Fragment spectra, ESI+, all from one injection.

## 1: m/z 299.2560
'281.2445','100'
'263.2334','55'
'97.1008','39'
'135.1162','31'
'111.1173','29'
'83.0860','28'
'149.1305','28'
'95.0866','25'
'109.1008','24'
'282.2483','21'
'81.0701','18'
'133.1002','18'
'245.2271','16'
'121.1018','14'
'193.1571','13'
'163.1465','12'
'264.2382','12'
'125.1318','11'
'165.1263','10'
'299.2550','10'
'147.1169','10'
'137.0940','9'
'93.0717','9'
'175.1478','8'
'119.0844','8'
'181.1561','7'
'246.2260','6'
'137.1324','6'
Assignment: Composition C18H35O3+; not identified further. Confidence 1.00. Eluted at 7.8 min.
Peak formulas, by exact mass: 299.2550 C18H35O3+ (precursor) | 281.2445 C18H33O2+ loss of H2O | 263.2334 C18H31O+ loss of 2 H2O | 245.2271 C18H29+ loss of 3 H2O | 163.1465 C12H19+ | 149.1305 C11H17+ | 147.1169 C11H15+ | 137.1324 C10H17+ | 137.0940 C9H13O+ | 135.1162 C10H15+ | 133.1002 C10H13+ | 125.1318 C9H17+ | 121.1018 C9H13+ | 119.0844 C9H11+ | 111.1173 C8H15+ | 109.1008 C8H13+ | 97.1008 C7H13+ | 95.0866 C7H11+ | 83.0860 C6H11+ | 81.0701 C6H9+

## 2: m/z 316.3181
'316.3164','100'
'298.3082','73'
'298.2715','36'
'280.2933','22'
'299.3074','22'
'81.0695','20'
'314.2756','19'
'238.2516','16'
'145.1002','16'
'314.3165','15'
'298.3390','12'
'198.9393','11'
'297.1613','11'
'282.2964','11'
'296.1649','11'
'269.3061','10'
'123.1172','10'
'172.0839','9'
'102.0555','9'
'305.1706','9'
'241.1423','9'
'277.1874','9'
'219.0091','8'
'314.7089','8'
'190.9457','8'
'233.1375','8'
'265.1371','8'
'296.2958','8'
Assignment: Composition C19H42NO2+; not identified further. A better scan would help confirm this. Eluted at 7.6 min.

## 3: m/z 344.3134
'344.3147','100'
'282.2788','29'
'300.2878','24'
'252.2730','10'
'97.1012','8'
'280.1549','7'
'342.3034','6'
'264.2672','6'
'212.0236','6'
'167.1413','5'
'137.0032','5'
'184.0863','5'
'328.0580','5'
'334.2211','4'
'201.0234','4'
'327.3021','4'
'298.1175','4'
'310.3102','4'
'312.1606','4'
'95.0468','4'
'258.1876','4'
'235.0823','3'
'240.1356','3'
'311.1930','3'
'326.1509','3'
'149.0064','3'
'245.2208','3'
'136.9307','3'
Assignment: Ion formula probably C20H42NO3+. Eluted at 7.7 min.

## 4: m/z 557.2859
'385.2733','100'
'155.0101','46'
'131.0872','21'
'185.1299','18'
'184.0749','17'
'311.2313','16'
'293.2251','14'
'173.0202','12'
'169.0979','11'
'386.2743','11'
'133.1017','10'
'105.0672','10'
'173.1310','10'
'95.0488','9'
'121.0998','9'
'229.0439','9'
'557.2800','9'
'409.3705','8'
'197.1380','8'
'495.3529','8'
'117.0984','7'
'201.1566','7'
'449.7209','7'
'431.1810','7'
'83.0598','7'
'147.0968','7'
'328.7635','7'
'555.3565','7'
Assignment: Probably LPG 22:6, C28H45O9P, as [M+H]+. Confidence 0.75. Eluted at 7.6 min.
Peak formulas, by exact mass: 557.2800 C28H46O9P+ (precursor) | 431.1810 C20H32O8P+ | 311.2313 C15H36O4P+ | 185.1299 C14H17+ | 173.1310 C13H17+ | 173.0202 C3H10O6P+ | 169.0979 C6H18O3P+ | 155.0101 C3H8O5P+ | 133.1017 C10H13+ | 121.0998 C9H13+ | 95.0488 C6H7O+

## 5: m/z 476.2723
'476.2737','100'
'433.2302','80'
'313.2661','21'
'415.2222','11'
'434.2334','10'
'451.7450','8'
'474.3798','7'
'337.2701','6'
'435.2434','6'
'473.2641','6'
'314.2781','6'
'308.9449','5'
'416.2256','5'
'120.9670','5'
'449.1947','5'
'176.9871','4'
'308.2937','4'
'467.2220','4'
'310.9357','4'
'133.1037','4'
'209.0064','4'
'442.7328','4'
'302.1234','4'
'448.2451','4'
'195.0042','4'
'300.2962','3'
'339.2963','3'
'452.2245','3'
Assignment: Tentatively the lipid LPE 16:0 (C21H44NO7P, [M+Na]+). Confidence 0.52. Eluted at 7.6 min.
Peak formulas, by exact mass: 476.2737 C21H44NNaO7P+ (precursor) | 448.2451 C19H40NNaO7P+ loss of C2H4 | 435.2434 C19H41NaO7P+ loss of C2H3N | 433.2302 C19H39NaO7P+ loss of C2H5N | 415.2222 C19H37NaO6P+ loss of C2H7NO | 337.2701 C19H38NaO3+ | 120.9670 C2H2O4P+

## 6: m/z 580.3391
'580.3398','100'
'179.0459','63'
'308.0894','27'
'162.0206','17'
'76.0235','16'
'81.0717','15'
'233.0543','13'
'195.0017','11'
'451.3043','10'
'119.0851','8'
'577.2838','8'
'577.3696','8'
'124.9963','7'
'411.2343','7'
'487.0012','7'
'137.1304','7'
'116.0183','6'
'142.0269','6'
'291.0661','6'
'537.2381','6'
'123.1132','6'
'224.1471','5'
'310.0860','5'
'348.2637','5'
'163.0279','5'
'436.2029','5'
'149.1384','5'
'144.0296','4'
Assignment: C30H50N3O6S+; most likely C30H49N3O6S as [M+H]+. No structure assigned. Class: Carboxylic acids and derivatives. Confidence 0.75. Eluted at 7.5 min.
Candidates for C30H49N3O6S [M+H]+, with the chance of each: CC(C)=CCCC(C)=CCCC(C)=CCCC(C)=CCNC(CCC(=O)NC(CS)C(=O)NCC(=O)O)C(=O)O, p=0.38 | CC(C)=CCCC(C)=CCCC(C)=CCCC(C)=CCSCC(NC(=O)CCC(N)C(=O)O)C(=O)NCC(=O)O, p=0.24 | other, p=0.38
Peak formulas, by exact mass: 580.3398 C30H50N3O6S+ (precursor) | 233.0543 C11H9N2O4+ | 179.0459 C8H7N2O3+ | 162.0206 C5H8NO3S+ | 144.0296 C5H6NO4+ | 137.1304 C10H17+ | 124.9963 C4HN2O3+ | 119.0851 C9H11+

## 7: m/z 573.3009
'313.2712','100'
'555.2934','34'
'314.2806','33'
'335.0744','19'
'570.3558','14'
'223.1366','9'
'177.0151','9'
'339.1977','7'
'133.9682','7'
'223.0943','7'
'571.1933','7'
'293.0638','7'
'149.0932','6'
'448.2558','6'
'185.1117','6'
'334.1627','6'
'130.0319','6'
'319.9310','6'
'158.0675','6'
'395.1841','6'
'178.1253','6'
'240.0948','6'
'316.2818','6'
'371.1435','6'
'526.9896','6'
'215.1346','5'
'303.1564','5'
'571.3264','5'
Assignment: Tentatively the lipid LPI 16:0 (C25H49O12P, [M+H]+). Confidence 0.58. Eluted at 7.5 min.
Peak formulas, by exact mass: 555.2934 C25H48O11P+ loss of H2O | 395.1841 C17H32O8P+ | 371.1435 C14H28O9P+ | 339.1977 C15H31O8+ | 335.0744 C9H20O11P+ | 313.2712 C19H37O3+ | 223.0943 C12H15O4+ | 177.0151 C2H10O7P+

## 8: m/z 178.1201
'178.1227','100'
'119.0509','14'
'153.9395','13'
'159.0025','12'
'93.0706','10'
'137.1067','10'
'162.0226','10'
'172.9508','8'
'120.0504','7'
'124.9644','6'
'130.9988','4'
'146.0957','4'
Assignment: Ion formula probably C11H16NO+. A better scan would help confirm this. Eluted at 7.7 min.

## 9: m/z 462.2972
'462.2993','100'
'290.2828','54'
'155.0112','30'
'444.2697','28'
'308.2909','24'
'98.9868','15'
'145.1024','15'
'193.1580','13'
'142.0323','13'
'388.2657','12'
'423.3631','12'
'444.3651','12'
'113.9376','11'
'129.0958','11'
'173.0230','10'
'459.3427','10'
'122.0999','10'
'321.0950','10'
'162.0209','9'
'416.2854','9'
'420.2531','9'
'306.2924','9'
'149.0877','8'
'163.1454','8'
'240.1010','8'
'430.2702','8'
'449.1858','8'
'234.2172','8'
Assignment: Ion formula probably C23H45NO6P+. A better scan would help confirm this. Eluted at 7.5 min.

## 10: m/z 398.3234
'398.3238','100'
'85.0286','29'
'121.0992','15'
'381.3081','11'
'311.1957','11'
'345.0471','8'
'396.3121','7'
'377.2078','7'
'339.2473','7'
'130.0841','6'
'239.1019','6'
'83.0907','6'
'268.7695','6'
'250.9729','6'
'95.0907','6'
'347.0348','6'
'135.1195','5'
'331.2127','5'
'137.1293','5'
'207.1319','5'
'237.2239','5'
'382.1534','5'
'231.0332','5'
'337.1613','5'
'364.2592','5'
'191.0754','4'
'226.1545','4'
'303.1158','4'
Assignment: Ion formula probably C23H44NO4+. Eluted at 7.5 min.

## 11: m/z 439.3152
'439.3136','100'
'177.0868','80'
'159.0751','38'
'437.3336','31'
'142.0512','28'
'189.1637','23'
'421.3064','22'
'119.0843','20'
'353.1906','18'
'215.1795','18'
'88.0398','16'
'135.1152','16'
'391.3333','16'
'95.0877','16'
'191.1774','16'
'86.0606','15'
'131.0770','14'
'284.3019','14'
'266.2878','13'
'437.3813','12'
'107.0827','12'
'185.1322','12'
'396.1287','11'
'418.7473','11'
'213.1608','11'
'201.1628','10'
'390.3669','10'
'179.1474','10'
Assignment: Ion formula probably C27H44NaO3+. This ion alone may not settle the call. Eluted at 7.7 min.

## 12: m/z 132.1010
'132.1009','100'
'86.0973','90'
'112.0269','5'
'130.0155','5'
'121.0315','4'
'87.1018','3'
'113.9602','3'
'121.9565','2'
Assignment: [M+H]+ of C6H13NO2; a weak lead is Leucine, CC(C)CC(N)C(=O)O or something close to it. Class: Carboxylic acids and derivatives. Confidence 0.61. Eluted at 7.5 min.
Candidates for C6H13NO2 [M+H]+, with the chance of each: Leucine, CC(C)CC(N)C(=O)O, p=0.61 | Isoleucine, CCC(C)C(N)C(=O)O, p=0.07 | other, p=0.32
Peak formulas, by exact mass: 132.1009 C6H14NO2+ (precursor) | 86.0973 C5H12N+ loss of CH2O2

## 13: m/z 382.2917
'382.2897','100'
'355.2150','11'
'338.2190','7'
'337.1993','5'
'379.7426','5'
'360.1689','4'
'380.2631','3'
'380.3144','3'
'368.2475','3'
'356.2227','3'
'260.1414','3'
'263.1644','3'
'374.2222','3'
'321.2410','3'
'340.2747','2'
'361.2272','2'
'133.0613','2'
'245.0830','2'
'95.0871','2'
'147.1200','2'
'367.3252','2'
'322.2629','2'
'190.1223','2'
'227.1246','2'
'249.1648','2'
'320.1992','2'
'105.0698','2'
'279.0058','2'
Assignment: Composition C20H41NNaO4+; not identified further. This ion alone may not settle the call. Eluted at 7.8 min.

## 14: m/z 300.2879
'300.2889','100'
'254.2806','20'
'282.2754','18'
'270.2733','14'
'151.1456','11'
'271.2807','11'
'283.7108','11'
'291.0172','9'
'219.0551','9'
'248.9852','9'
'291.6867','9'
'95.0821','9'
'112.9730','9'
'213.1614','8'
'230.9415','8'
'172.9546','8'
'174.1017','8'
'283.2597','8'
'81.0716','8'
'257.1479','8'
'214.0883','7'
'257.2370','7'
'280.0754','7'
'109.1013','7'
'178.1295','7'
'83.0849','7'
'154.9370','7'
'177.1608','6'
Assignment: Composition C18H38NO2+; not identified further. Eluted at 7.6 min.

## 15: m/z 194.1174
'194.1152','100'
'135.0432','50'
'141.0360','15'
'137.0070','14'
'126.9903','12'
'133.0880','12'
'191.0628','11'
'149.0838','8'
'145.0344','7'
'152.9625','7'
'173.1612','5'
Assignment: Composition C11H16NO2+; not identified further. A better scan would help confirm this. Eluted at 7.7 min.

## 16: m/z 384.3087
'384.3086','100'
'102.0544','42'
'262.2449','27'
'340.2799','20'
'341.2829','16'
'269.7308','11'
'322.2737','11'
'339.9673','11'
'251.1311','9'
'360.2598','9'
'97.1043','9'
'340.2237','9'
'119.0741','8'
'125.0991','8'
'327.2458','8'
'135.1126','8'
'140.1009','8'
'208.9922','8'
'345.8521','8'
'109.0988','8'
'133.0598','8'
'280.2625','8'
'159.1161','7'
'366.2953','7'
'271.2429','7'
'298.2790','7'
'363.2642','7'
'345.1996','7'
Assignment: Ion formula probably C22H42NO4+. Eluted at 7.6 min.

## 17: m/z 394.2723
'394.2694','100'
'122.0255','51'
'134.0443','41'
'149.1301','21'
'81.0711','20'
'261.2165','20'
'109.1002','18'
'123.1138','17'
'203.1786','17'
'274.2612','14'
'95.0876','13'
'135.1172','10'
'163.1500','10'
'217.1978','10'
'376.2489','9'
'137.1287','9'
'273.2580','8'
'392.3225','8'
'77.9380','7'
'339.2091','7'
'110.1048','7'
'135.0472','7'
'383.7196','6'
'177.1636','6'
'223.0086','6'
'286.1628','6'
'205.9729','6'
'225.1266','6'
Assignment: Composition C23H40NO2S+; not identified further. A better scan would help confirm this. Eluted at 7.7 min.

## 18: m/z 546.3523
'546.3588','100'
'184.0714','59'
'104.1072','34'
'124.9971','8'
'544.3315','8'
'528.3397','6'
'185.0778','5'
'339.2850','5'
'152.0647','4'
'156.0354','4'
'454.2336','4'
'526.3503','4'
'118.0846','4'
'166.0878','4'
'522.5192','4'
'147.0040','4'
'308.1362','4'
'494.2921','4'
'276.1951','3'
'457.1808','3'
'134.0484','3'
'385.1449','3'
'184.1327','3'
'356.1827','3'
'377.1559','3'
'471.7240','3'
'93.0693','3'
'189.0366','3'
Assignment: Tentatively the lipid LPC 20:3 (C28H52NO7P, [M+H]+). Confidence 0.58. Eluted at 7.7 min.
Peak formulas, by exact mass: 546.3588 C28H53NO7P+ (precursor) | 528.3397 C28H51NO6P+ loss of H2O | 356.1827 C14H31NO7P+ | 339.2850 C21H39O3+ | 276.1951 C17H26NO2+ | 184.1327 C10H18NO2+ | 184.0714 C5H15NO4P+ | 147.0040 CH8O6P+ | 118.0846 C5H12NO2+ | 104.1072 C5H14NO+ | 93.0693 C7H9+

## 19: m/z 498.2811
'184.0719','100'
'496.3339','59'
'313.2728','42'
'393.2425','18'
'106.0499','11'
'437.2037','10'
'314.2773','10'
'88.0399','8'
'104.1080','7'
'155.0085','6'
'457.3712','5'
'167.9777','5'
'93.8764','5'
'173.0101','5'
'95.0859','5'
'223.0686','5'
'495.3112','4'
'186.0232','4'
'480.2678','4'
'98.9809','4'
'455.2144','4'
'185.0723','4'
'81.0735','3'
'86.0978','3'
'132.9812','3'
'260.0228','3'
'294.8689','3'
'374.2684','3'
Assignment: Tentatively the lipid LPS 16:0 (C22H44NO9P, [M+H]+). Confidence 0.65. Eluted at 7.6 min.
Peak formulas, by exact mass: 393.2425 C19H38O6P+ | 313.2728 C19H37O3+ | 184.0719 C5H15NO4P+ | 155.0085 C3H8O5P+ | 106.0499 C3H8NO3+ | 104.1080 C5H14NO+ | 95.0859 C7H11+ | 88.0399 C3H6NO2+

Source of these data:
Species: Mus musculus
Mass spectrometer: maXis
Preparation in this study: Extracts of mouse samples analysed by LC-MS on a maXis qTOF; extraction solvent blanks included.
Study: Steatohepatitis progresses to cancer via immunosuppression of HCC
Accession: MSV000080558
